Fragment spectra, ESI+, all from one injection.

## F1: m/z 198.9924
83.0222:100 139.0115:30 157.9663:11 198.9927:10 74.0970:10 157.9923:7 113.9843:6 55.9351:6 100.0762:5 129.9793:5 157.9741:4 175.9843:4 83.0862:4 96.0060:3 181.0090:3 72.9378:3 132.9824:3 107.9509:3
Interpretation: No annotation. Eluted at 221 s.

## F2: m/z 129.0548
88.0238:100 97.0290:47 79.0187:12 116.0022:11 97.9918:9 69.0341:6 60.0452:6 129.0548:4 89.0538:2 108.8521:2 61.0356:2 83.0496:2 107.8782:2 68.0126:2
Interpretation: Ion formula C6H9O3+; adduct and structure open. May be an in-source fragment. Much of the strong signal is not assigned to this ion. Eluted at 221 s.

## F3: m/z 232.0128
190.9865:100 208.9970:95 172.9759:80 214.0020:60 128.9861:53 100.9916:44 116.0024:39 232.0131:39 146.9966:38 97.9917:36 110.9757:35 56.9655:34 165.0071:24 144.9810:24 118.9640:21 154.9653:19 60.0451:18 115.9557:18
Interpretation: Likely calcium adduct ion: CaC6H10NO6+. Eluted at 227 s.

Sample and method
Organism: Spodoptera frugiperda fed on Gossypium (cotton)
Instrument: Q Exactive
Preparation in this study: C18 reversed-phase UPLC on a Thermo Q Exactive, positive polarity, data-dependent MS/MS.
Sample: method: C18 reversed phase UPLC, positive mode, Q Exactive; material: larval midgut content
Title: Massive Cotton pos gutcontent faeces
Repository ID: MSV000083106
